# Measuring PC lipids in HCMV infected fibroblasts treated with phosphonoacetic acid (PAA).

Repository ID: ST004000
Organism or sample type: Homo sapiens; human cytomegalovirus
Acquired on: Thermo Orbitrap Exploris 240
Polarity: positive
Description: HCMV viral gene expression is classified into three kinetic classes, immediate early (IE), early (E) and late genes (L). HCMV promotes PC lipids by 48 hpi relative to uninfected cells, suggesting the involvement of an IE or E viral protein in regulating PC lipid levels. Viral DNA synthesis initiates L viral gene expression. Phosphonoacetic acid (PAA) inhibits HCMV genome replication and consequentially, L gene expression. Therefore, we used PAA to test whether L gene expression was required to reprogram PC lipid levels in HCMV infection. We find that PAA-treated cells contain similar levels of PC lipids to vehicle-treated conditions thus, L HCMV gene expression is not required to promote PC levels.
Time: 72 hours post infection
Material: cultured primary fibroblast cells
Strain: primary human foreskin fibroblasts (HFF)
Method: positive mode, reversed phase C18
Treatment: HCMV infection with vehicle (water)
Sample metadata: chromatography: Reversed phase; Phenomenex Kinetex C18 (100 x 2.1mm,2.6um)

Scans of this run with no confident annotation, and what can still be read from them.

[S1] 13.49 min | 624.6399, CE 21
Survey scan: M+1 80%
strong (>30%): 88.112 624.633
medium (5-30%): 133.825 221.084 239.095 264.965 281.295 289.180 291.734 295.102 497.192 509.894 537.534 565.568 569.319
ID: Formula candidates: C39H82N3O2+ (score 0.11, explains 35%).

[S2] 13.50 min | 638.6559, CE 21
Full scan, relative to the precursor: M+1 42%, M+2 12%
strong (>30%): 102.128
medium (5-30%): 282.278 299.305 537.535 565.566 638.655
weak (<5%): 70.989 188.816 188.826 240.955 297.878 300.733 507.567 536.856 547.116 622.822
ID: Formula candidates: C40H84N3O2+ (score 0.25, explains 46%).

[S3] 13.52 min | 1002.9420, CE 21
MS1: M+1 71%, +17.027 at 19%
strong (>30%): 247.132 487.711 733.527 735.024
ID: Tentative composition C64H124NO6+. Some main peaks are unassigned, so the spectrum may be mixed.

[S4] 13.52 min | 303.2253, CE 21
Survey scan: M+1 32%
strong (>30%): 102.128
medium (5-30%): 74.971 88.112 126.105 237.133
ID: Unassigned.

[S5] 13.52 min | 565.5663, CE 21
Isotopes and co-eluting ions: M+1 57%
strong (>30%): 565.566 [precursor]
medium (5-30%): 281.295 [C18H37N2+] 282.279 [C18H36NO+] 299.306 [C18H39N2O+] 309.327 [C20H41N2+] 310.311 [C20H40NO+] 327.337 [C20H43N2O+]
weak (<5%): 118.002 146.918 283.285 295.799 318.761 349.200 393.855 396.422
ID: [M+H]+ of C36H72N2O2; probably N-[2-(hexadecanoylamino)ethyl]octadecanamide, CCCCCCCCCCCCCCCCCC(=O)NCCNC(=O)CCCCCCCCCCCCCCC or a near isomer.
Possible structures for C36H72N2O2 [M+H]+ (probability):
- N-[2-(hexadecanoylamino)ethyl]octadecanamide, CCCCCCCCCCCCCCCCCC(=O)NCCNC(=O)CCCCCCCCCCCCCCC, p=0.72
- none of these, p=0.28

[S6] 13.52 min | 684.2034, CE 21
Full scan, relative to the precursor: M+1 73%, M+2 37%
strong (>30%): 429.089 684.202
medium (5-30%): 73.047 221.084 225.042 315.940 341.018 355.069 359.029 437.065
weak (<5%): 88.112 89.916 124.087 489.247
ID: Likely siloxane background ion.

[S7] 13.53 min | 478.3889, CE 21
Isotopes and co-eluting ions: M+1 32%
strong (>30%): 88.112 [C5H14N+]
medium (5-30%): 478.388 [precursor]
ID: Tentative composition C29H52NO4+. Class: Steroids and steroid derivatives.

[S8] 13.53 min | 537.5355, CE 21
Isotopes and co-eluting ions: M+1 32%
strong (>30%): 281.295 [C18H37N2+] 282.279 [C18H36NO+] 299.306 [C18H39N2O+] 537.535 [precursor]
weak (<5%): 141.994 228.159 314.328 455.672
ID: [M+H]+ of C34H68N2O2; probably N-[2-(hexadecanoylamino)ethyl]hexadecanamide, CCCCCCCCCCCCCCCC(=O)NCCNC(=O)CCCCCCCCCCCCCCC or a near isomer. Class: Fatty Acyls.
Possible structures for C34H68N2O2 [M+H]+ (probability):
- N-[2-(hexadecanoylamino)ethyl]hexadecanamide, CCCCCCCCCCCCCCCC(=O)NCCNC(=O)CCCCCCCCCCCCCCC, p=0.71
- 2-hexyl-N-[2-(2-hexyldecanoylamino)ethyl]decanamide, CCCCCCCCC(CCCCCC)C(=O)NCCNC(=O)C(CCCCCC)CCCCCCCC, p=0.04
- none of these, p=0.25

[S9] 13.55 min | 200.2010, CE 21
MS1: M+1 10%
strong (>30%): 140.143 [C9H18N+ loss of C3H8O] 200.201 [precursor]
ID: C12H26NO+; most likely C12H25NO as [M+H]+. No structure assigned.

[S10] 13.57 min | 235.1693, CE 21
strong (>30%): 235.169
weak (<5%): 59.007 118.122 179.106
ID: Tentative composition C15H23O2+.

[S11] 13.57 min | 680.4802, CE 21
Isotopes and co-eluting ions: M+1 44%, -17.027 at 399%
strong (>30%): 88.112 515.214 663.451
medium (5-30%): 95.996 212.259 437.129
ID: Composition C42H67NO4P+; not identified further. This ion alone may not settle the call.

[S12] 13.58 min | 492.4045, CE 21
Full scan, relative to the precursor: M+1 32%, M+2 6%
strong (>30%): 102.128 [C6H16N+]
medium (5-30%): 492.405 [precursor]
weak (<5%): 85.101 [C6H13+]
ID: Tentative composition C30H54NO4+.

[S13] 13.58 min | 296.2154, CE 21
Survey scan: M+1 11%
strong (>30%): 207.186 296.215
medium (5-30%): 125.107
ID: Formula candidates: C16H30N3S+ (score 0.80, explains 75%). Top candidate: [M+H]+ of C16H29N3S. Under C16H30N3S+: fragment formulas: 207.186 C13H23N2+, 125.107 C7H13N2+.

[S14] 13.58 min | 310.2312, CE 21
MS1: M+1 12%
strong (>30%): 207.186 [C13H23N2+ loss of C4H9NS] 310.231 [precursor]
medium (5-30%): 125.107 [C7H13N2+ loss of C10H19NS]
weak (<5%): 63.041 109.006 123.947 180.050 208.188 256.312 274.204 280.701
ID: Tentatively N,N'-dicyclohexylthiomorpholine-4-carboximidamide, C1CCC(N=C(NC2CCCCC2)N2CCSCC2)CC1 (C17H31N3S, [M+H]+). A better scan would help confirm this.
Possible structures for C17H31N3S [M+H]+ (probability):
- N,N'-dicyclohexylthiomorpholine-4-carboximidamide, C1CCC(N=C(NC2CCCCC2)N2CCSCC2)CC1, p=0.52
- none of these, p=0.48

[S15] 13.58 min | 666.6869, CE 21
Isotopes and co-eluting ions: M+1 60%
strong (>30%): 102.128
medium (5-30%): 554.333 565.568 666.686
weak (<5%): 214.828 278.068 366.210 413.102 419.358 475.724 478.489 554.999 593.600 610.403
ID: Formula candidates: C42H88N3O2+ (score 0.12, explains 37%).
